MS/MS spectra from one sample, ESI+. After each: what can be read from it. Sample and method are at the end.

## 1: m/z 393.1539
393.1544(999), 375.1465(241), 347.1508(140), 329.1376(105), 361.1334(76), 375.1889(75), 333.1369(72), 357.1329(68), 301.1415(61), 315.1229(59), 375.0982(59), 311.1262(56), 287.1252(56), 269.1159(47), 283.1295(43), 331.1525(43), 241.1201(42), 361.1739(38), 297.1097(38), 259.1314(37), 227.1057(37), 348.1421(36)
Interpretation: C20H25O8+; most likely C20H24O8 as [M+H]+. No structure assigned. Retention time: 4.1 min.

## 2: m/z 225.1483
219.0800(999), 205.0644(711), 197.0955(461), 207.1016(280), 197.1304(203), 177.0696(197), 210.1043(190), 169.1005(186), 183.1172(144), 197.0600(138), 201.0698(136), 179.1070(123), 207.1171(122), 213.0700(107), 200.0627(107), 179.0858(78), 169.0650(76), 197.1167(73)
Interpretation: Ion formula C13H21O3+; adduct and structure open. A better scan would help confirm this. Retention time: 4.7 min.

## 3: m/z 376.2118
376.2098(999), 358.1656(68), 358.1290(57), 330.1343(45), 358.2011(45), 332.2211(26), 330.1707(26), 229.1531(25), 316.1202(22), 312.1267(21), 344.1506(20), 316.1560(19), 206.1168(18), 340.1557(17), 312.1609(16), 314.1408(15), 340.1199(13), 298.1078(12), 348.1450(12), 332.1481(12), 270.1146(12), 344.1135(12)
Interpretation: Likely metal adduct ion. (p = 0.59). Retention time: 4.4 min.

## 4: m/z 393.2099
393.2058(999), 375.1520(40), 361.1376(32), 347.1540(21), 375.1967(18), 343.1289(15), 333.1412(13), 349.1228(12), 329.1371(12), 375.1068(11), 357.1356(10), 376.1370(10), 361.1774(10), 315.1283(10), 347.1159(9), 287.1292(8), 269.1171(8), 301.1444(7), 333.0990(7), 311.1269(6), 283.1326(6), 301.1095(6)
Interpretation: Likely calcium adduct ion: CaC16H37N2O4S+. (p = 0.57). Retention time: 3.9 min.

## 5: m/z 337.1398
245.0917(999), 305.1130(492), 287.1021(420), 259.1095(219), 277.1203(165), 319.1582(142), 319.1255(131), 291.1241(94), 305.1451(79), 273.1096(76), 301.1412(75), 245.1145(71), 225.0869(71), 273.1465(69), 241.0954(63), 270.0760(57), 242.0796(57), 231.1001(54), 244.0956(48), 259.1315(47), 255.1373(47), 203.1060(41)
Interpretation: Tentative formulas, best first: C16H21N2O6+ 0.34. Precursor loses CH4O to 305.1130. Retention time: 4.3 min.

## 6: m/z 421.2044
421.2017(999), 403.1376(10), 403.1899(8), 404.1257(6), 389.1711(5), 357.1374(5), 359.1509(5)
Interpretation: Ion formula C17H34NaO10+; adduct and structure open. Another ion of the same compound would help confirm this. Retention time: 3.9 min.

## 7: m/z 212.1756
212.1754(999) C11H22N3O+ (precursor), 170.1534(552) C10H20NO+ loss of CH2N2, 192.0564(164), 152.1430(86) C10H18N+ loss of CH4N2O, 166.1221(64) C10H16NO+ loss of CH6N2, 168.0569(44), 209.0382(44), 200.0618(41), 197.0966(30)
Interpretation: Best ion formula, uncertain: C11H22N3O+. (p = 0.63). Retention time: 4.7 min.

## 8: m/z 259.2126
259.2112(999) C12H27N4O2+ (precursor), 168.1378(874) C10H18NO+ loss of C2H9N3O, 114.0657(712) C4H8N3O+ loss of C8H19NO, 200.1639(470) C11H22NO2+ loss of CH5N3, 210.1596(430) C11H20N3O+ loss of CH7NO, 213.1268(205), 60.0552(195), 241.1201(194), 227.0854(191), 199.1109(164), 231.0971(158), 213.0898(144), 231.1377(138), 242.1864(129), 217.1217(111), 171.1159(96), 199.0748(95), 217.0832(83), 185.0958(81), 157.1012(81), 241.0817(81), 203.1058(67)
Interpretation: C12H27N4O2+; most likely C12H26N4O2 as [M+H]+. No structure assigned. Likely class: Carboxylic acids and derivatives. A better scan would help confirm this. (p = 0.79). Retention time: 4.4 min.

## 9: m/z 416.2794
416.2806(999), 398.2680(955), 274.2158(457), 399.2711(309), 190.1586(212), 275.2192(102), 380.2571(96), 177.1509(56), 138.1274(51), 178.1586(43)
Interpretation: Precursor loses H2O to 398.2680, 2 H2O to 380.2571. Low-mass fragments fit 138.1274 C9H16N+. Retention time: 4.7 min.

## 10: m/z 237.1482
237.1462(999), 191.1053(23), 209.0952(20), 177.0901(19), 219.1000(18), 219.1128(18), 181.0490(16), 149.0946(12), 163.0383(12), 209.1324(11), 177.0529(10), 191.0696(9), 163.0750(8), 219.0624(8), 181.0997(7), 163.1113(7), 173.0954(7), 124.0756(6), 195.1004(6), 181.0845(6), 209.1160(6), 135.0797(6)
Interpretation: Ion formula C14H21O3+; adduct and structure open. Retention time: 3.9 min.

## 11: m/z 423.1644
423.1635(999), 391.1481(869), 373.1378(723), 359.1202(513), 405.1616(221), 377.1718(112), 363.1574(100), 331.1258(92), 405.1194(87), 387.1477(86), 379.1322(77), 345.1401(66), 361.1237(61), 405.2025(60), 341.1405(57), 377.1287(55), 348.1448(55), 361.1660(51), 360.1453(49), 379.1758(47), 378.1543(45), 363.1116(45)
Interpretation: Best ion formula, uncertain: C21H27O9+. A better scan would help confirm this. Retention time: 3.9 min.

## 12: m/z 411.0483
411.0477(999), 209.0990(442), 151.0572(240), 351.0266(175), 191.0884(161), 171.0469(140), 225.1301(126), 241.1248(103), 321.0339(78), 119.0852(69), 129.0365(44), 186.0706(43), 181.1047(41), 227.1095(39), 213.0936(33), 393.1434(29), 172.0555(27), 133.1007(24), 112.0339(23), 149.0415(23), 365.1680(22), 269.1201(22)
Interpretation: Precursor loses C2H4O2 to 351.0266. Low-mass fragments fit 133.1007 C10H13+, 119.0852 C9H11+. Retention time: 4.7 min.

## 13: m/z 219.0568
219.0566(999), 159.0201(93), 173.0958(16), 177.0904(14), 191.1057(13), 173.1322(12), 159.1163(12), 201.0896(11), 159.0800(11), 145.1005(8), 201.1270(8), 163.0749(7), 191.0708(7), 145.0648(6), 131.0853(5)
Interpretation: Best ion formula, uncertain: C12H12O2P+. Retention time: 4.6 min.

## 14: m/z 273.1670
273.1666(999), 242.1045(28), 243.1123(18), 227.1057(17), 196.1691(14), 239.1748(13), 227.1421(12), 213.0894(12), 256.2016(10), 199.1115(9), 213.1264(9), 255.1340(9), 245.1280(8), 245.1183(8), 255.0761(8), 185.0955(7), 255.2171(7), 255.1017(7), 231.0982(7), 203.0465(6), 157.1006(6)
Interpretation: Ion formula C12H26NaO5+; adduct and structure open. Another ion of the same compound would help confirm this. Retention time: 4.2 min.

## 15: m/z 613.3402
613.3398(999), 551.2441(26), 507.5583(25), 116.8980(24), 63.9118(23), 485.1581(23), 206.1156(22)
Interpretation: Ion formula C26H54NaO14+; adduct and structure open. Another ion of the same compound would help confirm this. Retention time: 4.2 min.

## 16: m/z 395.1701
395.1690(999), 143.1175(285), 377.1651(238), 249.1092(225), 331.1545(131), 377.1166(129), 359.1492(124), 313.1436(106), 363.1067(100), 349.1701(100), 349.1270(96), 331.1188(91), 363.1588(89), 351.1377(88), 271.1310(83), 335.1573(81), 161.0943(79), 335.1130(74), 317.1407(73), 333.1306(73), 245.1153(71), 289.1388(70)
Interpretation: Ion formula C20H27O8+; adduct and structure open. A better scan would help confirm this. Retention time: 4.4 min.

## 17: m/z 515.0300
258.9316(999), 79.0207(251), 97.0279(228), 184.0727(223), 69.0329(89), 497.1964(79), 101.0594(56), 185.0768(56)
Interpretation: Low-mass fragments fit 101.0594 C5H9O2+, 97.0279 C5H5O2+, 69.0329 C4H5O+. Retention time: 4.1 min.

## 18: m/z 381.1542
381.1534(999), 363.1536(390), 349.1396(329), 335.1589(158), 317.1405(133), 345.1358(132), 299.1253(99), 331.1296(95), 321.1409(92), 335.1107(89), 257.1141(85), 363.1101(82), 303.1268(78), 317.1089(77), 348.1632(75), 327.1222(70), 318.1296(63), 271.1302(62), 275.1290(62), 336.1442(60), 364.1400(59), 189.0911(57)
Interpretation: Best ion formula, uncertain: C19H25O8+. A better scan would help confirm this. Retention time: 3.8 min.

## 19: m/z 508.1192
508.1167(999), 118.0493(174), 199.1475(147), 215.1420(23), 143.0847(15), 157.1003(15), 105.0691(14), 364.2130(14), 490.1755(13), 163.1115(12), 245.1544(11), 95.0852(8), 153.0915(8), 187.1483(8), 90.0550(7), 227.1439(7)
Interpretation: Low-mass fragments fit 163.1115 C11H15O+, 157.1003 C12H13+, 143.0847 C11H11+, 118.0493 C4H8NO3+, 105.0691 C8H9+. Retention time: 4.6 min.

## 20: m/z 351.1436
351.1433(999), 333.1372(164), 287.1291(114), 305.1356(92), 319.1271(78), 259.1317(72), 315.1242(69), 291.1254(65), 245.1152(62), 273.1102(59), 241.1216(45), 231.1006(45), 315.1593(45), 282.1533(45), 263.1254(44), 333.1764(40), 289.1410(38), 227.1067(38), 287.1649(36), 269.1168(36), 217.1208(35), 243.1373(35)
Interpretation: C18H23O7+; most likely C18H22O7 as [M+H]+. No structure assigned. Retention time: 4.5 min.

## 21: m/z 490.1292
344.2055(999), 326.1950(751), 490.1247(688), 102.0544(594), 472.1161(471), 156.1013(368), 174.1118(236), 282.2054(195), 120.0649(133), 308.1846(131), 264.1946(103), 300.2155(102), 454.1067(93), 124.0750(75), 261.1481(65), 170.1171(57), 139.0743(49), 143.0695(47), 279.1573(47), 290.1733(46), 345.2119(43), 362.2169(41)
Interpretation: Precursor loses H2O to 472.1161. Low-mass fragments fit 174.1118 C8H16NO3+, 170.1171 C9H16NO2+, 156.1013 C8H14NO2+, 124.0750 C7H10NO+, 120.0649 C4H10NO3+, 102.0544 C4H8NO2+. Retention time: 4.0 min.

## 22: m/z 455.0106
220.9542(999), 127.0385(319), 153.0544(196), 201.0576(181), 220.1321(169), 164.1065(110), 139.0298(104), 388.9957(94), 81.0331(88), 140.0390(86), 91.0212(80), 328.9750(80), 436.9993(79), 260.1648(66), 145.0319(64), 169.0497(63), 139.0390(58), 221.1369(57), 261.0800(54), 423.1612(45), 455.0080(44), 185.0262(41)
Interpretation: Low-mass fragments fit 164.1065 C10H14NO+, 153.0544 C8H9O3+, 127.0385 C6H7O3+, 81.0331 C5H5O+. Retention time: 4.6 min.

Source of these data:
Source given for the study: environmental samples
Acquired on: LTQ Orbitrap Elite
Material: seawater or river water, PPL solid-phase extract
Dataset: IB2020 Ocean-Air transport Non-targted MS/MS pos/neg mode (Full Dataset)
